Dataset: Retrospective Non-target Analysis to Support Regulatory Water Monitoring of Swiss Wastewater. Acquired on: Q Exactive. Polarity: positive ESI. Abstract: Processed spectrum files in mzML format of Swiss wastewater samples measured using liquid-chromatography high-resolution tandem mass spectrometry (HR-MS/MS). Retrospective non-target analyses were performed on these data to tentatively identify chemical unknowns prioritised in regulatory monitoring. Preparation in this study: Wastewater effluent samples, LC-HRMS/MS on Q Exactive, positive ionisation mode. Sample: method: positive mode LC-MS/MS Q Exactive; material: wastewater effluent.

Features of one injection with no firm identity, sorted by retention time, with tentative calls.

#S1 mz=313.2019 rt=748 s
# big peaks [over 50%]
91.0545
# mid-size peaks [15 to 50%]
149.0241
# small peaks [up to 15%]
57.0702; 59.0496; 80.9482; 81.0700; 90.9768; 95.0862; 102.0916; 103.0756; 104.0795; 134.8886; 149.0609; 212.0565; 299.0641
Ion formula probably C17H29O5+. This spectrum alone may not be enough to confirm it.
Assigned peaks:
59.0496: C3H7O+
91.0545: C7H7+
103.0756: C5H11O2+
149.0241: C8H5O3+

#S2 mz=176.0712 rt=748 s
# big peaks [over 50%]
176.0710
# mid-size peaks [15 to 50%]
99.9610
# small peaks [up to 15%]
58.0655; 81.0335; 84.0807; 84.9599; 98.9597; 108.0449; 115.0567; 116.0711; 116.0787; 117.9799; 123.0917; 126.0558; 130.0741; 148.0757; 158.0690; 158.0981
Composition C10H10NO2+; not identified further. This scan alone may not settle the call.

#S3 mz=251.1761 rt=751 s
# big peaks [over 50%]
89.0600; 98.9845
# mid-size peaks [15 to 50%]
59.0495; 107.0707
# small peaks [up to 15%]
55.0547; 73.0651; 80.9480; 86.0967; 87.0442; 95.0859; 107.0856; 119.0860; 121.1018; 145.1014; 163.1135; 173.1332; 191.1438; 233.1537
Ion formula probably C14H23N2O2+. This spectrum alone may not be enough to confirm it.
Assigned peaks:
55.0547: C4H7+
59.0495: C3H7O+
73.0651: C4H9O+
86.0967: C5H12N+
87.0442: C4H7O2+

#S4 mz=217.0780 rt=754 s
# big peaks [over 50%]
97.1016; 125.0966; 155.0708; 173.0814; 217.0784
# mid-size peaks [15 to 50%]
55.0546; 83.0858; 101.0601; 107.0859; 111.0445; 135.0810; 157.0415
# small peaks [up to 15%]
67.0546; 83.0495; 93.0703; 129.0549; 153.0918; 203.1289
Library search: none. No formula scored well. Low-mass fragments fit 155.0708 C8H11O3+, 153.0918 C9H13O2+.

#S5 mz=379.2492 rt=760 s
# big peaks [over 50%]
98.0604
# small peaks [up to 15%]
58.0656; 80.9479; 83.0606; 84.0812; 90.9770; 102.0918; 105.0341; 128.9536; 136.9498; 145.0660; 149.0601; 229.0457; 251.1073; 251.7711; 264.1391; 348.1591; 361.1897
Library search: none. No formula scored well. Low-mass fragments fit 98.0604 C5H8NO+, 83.0606 C4H7N2+.

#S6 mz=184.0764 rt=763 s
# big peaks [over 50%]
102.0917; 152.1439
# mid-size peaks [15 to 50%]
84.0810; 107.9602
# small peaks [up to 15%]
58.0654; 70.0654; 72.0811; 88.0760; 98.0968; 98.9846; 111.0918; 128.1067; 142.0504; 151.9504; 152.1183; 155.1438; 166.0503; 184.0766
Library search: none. No formula scored well. Low-mass fragments fit 111.0918 C6H11N2+, 88.0760 C4H10NO+, 58.0654 C3H8N+.

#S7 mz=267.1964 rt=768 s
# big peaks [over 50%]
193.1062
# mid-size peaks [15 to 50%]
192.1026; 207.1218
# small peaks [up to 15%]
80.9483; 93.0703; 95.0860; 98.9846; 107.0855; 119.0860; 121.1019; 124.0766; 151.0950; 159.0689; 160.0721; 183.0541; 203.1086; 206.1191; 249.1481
Ion formula probably C16H27O3+. This spectrum alone may not be enough to confirm it. Some main peaks are unassigned, so the spectrum may be mixed.

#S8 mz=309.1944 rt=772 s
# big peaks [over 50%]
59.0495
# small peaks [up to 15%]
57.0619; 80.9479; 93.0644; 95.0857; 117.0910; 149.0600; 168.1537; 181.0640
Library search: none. No formula scored well. Low-mass fragments fit 95.0857 C7H11+, 59.0495 C3H7O+.

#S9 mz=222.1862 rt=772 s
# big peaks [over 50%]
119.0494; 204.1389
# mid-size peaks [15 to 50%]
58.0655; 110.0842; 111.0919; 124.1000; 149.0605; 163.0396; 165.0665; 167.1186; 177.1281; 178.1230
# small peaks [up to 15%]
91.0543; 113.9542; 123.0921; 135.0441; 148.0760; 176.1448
Ion formula probably C14H24NO+.

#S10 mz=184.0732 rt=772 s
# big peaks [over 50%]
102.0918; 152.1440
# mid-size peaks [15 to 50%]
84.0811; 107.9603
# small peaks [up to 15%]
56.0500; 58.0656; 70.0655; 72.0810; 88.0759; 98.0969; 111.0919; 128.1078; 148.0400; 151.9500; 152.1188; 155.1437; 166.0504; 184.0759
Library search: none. No formula scored well. Low-mass fragments fit 102.0918 C5H12NO+, 88.0759 C4H10NO+, 84.0811 C5H10N+, 72.0810 C4H10N+, 70.0655 C4H8N+, 58.0656 C3H8N+.

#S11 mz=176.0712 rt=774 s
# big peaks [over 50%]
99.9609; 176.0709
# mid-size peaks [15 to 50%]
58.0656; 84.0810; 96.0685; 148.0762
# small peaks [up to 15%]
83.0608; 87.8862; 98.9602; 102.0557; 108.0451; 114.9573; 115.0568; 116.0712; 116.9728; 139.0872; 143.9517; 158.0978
Ion formula probably C10H10NO2+. This spectrum alone may not be enough to confirm it.

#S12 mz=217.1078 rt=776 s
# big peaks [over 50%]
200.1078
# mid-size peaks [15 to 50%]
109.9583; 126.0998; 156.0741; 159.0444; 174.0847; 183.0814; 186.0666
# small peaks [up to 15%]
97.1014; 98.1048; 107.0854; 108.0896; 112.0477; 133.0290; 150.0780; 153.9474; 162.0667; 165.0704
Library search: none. No formula scored well. Neutral losses: CH5N to 186.0666. Low-mass fragments fit 150.0780 C6H8N5+, 107.0854 C8H11+, 97.1014 C7H13+.

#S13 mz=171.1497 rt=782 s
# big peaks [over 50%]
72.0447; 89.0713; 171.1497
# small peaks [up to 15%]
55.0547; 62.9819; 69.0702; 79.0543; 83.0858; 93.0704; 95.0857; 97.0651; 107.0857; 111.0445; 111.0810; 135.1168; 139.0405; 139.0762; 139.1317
Ion C9H19N2O+, likely [M+H]+ of C9H18N2O; structure open.
Candidates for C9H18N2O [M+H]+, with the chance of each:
3-Cyclohexyl-1,1-dimethylurea, CN(C)C(=O)NC1CCCCC1, p=48%
not listed, p=52%
Assigned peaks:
55.0547: C4H7+
69.0702: C5H9+
72.0447: C3H6NO+
83.0858: C6H11+
89.0713: C3H9N2O+
93.0704: C7H9+
97.0651: C6H9O+
111.0810: C7H11O+
171.1497: C9H19N2O+ (precursor)

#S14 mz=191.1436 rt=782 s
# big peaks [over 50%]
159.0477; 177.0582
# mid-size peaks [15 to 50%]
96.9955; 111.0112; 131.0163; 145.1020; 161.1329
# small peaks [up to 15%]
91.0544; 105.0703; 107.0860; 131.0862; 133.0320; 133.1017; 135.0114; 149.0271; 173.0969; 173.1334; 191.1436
Ion formula probably C13H19O+. Some main peaks are unassigned, so the spectrum may be mixed.

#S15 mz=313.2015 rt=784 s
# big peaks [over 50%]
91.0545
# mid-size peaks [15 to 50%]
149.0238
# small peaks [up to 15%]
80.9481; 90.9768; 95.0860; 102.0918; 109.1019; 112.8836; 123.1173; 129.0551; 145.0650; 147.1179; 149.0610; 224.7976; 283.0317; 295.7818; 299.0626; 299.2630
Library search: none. No formula scored well. Low-mass fragments fit 102.0918 C5H12NO+, 91.0545 C7H7+.

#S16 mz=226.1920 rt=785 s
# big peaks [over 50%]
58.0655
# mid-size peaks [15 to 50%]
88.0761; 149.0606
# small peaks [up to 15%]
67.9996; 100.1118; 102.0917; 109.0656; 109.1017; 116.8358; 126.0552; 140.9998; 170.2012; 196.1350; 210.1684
Ion formula probably C12H24N3O+.
Assigned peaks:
58.0655: C3H8N+
88.0761: C4H10NO+
100.1118: C6H14N+
102.0917: C5H12NO+
109.0656: C7H9O+
109.1017: C8H13+

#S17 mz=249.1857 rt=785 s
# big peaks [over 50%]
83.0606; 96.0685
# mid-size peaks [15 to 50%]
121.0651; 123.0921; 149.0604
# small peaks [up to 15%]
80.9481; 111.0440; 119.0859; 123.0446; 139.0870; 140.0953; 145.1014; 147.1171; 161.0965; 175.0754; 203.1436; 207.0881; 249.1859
Ion formula probably C16H25O2+. This spectrum alone may not be enough to confirm it.

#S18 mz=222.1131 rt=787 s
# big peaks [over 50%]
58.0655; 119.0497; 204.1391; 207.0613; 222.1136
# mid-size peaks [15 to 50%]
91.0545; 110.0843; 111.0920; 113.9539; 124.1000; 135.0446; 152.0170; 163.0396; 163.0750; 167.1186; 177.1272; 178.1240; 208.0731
Ion formula probably C12H16NO3+.

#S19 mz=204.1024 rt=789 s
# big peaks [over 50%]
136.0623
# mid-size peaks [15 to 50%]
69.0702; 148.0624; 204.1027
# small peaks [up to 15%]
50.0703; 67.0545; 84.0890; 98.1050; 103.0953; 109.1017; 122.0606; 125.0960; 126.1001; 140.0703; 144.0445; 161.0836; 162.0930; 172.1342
Ion formula probably C12H14NO2+. This ion alone may not settle the call. Some main peaks are unassigned, so the spectrum may be mixed.

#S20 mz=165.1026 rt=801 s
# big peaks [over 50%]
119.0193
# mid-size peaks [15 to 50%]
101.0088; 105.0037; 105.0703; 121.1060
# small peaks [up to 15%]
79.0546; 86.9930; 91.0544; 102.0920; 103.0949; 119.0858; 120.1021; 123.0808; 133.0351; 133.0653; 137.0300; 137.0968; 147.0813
Ion formula probably C9H13N2O+. This spectrum alone may not be enough to confirm it.

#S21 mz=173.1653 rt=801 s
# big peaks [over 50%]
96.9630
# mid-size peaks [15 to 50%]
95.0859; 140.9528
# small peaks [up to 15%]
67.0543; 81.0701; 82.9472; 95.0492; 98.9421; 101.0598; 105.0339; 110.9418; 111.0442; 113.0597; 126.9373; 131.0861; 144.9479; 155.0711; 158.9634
Ion C9H21N2O+, likely [M+H]+ of C9H20N2O; structure open. Some main peaks are unassigned, so the spectrum may be mixed.

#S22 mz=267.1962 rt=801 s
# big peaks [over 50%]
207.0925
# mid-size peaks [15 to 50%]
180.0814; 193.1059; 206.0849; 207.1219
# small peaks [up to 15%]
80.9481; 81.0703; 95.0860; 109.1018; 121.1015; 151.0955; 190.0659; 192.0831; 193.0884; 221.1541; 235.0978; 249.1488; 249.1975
Ion formula probably C16H27O3+. This spectrum alone may not be enough to confirm it. Some main peaks are unassigned, so the spectrum may be mixed.

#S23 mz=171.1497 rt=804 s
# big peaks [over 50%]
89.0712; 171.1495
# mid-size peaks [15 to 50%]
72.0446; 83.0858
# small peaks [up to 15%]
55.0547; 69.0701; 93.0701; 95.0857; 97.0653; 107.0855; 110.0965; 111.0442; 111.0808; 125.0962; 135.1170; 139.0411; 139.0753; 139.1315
Tentatively 3-Cyclohexyl-1,1-dimethylurea, CN(C)C(=O)NC1CCCCC1 (C9H18N2O, [M+H]+).
Candidates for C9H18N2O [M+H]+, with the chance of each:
3-Cyclohexyl-1,1-dimethylurea, CN(C)C(=O)NC1CCCCC1, p=59%
not listed, p=41%
Assigned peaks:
55.0547: C4H7+
69.0701: C5H9+
72.0446: C3H6NO+
83.0858: C6H11+
89.0712: C3H9N2O+
93.0701: C7H9+
97.0653: C6H9O+
111.0808: C7H11O+
171.1495: C9H19N2O+ (precursor)

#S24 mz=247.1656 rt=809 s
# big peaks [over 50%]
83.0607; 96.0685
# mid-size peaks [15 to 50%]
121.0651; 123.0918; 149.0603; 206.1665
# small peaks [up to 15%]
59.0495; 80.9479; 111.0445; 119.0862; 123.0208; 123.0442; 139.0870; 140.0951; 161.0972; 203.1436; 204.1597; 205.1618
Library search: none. No formula scored well. Low-mass fragments fit 111.0445 C6H7O2+, 83.0607 C4H7N2+, 59.0495 C3H7O+.

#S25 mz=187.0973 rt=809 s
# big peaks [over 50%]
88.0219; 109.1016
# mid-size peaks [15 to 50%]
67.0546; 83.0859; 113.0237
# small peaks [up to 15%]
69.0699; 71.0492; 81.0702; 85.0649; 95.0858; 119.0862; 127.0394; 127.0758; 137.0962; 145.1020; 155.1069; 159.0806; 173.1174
Ion C9H15O4+, likely [M+H]+ of C9H14O4; structure open.
Assigned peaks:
67.0546: C5H7+
69.0699: C5H9+
81.0702: C6H9+
83.0859: C6H11+
95.0858: C7H11+
109.1016: C8H13+
113.0237: C5H5O3+
127.0394: C6H7O3+
